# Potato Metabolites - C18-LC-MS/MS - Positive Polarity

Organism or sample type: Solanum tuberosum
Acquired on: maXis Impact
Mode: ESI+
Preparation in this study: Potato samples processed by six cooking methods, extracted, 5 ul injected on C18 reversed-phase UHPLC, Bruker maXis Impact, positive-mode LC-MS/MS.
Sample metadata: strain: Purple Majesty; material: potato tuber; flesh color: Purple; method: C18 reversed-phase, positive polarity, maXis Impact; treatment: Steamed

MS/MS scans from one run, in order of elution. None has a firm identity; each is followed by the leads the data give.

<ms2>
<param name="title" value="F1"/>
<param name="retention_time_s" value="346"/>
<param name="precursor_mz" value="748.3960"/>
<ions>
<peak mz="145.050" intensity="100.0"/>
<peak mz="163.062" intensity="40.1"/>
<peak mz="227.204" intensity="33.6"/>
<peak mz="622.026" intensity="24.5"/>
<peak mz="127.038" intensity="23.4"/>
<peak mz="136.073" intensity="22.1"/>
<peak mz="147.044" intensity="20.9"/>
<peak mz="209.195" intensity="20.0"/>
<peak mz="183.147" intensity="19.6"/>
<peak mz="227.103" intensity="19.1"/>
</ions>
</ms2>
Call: Ion formula probably C32H62NO18+.

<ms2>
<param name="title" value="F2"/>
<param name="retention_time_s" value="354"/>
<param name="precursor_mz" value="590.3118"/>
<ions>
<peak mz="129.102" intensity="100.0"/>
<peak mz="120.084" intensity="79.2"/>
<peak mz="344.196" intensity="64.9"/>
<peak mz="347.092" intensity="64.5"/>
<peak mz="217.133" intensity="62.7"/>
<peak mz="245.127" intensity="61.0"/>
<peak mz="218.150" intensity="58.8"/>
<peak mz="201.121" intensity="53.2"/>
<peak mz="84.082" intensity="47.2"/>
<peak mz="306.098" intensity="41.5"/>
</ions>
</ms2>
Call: Low-mass fragments fit 84.082 C5H10N+. Possible markers: 84.082 (lysine or pipecolate immonium). No formula scored well. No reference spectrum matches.

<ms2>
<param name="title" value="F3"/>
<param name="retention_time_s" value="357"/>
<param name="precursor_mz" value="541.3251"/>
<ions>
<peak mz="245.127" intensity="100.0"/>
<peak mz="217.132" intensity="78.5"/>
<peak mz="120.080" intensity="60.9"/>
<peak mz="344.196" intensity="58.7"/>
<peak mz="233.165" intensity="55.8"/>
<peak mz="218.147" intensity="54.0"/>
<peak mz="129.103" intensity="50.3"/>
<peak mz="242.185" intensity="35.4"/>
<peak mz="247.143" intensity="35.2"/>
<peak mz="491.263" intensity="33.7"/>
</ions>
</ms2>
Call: Low-mass fragments fit 129.103 C6H13N2O+. No formula scored well. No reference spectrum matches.

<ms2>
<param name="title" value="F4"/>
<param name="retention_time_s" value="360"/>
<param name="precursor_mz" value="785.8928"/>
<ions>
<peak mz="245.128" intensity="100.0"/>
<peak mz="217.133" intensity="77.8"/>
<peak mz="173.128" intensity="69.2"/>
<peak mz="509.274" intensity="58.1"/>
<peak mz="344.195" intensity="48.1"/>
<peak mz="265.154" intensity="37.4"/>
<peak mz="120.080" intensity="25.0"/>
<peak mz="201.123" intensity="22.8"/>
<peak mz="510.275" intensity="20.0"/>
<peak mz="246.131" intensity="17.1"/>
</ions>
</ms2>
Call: No formula scored well. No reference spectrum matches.

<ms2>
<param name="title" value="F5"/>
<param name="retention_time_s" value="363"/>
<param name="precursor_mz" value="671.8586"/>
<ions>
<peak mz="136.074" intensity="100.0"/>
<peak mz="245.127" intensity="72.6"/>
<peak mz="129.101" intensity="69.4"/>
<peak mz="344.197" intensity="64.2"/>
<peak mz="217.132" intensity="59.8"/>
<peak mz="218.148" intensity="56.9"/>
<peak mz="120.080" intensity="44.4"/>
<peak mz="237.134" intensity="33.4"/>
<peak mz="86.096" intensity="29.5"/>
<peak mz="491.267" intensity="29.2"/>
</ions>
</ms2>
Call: Low-mass fragments fit 120.080 C8H10N+, 86.096 C5H12N+. Possible markers: 120.080 (phenylalanine immonium), 86.096 (leucine or isoleucine immonium). No formula scored well. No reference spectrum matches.

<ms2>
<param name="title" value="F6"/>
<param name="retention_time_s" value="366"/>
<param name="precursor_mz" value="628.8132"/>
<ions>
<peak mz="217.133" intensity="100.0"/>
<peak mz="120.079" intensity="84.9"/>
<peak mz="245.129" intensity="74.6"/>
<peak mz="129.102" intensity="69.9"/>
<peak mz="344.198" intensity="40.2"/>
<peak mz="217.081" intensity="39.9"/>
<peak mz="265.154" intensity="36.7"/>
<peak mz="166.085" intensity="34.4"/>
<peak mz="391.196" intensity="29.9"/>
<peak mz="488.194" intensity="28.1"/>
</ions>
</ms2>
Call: No formula scored well. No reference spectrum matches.

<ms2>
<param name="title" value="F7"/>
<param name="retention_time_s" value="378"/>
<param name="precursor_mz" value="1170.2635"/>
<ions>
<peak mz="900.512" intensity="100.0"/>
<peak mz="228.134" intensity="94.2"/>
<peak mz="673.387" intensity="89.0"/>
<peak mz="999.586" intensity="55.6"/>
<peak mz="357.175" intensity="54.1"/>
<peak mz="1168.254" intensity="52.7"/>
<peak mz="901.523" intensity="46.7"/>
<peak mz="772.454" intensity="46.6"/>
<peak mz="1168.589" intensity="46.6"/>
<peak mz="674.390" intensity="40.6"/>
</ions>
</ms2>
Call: No formula scored well. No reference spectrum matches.

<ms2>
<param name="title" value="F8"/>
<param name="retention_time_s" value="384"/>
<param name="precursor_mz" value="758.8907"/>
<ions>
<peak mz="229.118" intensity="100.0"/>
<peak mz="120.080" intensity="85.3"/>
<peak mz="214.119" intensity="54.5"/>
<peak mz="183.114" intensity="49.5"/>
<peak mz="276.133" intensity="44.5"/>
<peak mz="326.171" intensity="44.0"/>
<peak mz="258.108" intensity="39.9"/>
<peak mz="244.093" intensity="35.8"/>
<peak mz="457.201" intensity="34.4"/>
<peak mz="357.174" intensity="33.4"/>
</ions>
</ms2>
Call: Low-mass fragments fit 120.080 C8H10N+. Possible markers: 120.080 (phenylalanine immonium). No formula scored well. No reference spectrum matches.

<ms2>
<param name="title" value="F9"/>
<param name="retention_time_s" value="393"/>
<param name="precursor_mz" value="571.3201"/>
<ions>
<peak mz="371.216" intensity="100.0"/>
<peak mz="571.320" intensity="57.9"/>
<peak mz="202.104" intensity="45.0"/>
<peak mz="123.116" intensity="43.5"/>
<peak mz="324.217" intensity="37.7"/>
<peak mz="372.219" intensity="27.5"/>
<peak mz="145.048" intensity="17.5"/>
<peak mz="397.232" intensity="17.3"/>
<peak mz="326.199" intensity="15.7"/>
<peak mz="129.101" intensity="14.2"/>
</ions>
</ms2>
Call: No formula scored well. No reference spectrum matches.

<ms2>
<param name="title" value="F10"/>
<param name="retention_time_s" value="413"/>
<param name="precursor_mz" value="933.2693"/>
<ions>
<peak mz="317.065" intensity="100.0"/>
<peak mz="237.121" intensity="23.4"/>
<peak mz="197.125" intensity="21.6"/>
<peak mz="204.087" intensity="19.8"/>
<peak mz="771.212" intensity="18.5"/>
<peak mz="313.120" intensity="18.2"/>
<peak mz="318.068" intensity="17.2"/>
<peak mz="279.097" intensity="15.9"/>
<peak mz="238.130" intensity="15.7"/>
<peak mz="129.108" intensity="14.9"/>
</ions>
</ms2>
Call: Precursor loses C6H10O5 to 771.212. No formula scored well. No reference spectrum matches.

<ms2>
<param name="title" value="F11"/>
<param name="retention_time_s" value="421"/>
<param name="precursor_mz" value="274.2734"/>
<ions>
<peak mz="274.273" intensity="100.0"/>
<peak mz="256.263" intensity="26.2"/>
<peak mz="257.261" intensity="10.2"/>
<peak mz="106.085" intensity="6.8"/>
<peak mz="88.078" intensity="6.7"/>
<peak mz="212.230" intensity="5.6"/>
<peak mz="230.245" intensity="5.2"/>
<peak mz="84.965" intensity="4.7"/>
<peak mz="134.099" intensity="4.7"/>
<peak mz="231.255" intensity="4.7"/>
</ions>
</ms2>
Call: Composition C16H36NO2+; not identified further.

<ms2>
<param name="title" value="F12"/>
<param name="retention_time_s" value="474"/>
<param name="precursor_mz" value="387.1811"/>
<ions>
<peak mz="119.048" intensity="100.0" assignment="C8H7O+"/>
<peak mz="120.055" intensity="16.9"/>
<peak mz="113.058" intensity="10.4"/>
<peak mz="137.059" intensity="7.7" assignment="C8H9O2+"/>
<peak mz="91.054" intensity="5.9" assignment="C7H7+"/>
<peak mz="121.063" intensity="4.6"/>
<peak mz="92.061" intensity="4.0"/>
<peak mz="109.061" intensity="4.0"/>
<peak mz="94.079" intensity="3.9"/>
<peak mz="83.048" intensity="3.3"/>
</ions>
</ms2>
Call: Ion formula probably C22H27O6+. This scan alone may not settle the call.

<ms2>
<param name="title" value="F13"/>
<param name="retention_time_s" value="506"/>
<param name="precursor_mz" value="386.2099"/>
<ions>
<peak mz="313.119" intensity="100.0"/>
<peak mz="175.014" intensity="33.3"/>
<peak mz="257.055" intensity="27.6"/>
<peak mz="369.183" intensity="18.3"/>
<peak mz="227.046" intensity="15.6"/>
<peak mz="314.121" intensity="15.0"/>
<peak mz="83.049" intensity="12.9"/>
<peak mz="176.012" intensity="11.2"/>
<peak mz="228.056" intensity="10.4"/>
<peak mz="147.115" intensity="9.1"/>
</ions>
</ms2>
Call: Precursor loses NH3 to 369.183. Tentative formulas, best first: C21H28N3O4+, score 0.14. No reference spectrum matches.

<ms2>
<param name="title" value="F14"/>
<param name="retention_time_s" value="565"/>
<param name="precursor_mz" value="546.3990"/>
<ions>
<peak mz="291.232" intensity="100.0" assignment="C19H31O2+"/>
<peak mz="133.085" intensity="62.8"/>
<peak mz="247.205" intensity="59.8" assignment="C17H27O+"/>
<peak mz="165.089" intensity="54.2"/>
<peak mz="121.063" intensity="41.3"/>
<peak mz="403.230" intensity="40.2" assignment="C20H35O8+"/>
<peak mz="147.080" intensity="26.3" assignment="C10H11O+"/>
<peak mz="177.111" intensity="23.0"/>
<peak mz="89.059" intensity="19.5"/>
<peak mz="209.117" intensity="17.5" assignment="C12H17O3+"/>
</ions>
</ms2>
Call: [M+NH4]+ of C29H52O8; a weak lead is CCCCCCCCCc1ccc(OCCOCCOCCOCCOCCOCCOCCO)cc1 or something close to it.
Ranked candidates for C29H52O8 [M+NH4]+: 0.21 CCCCCCCCCc1ccc(OCCOCCOCCOCCOCCOCCOCCO)cc1; 0.17 CCCCCCC(C)(C)c1ccc(OCCOCCOCCOCCOCCOCCOCCO)cc1; 0.62 something else
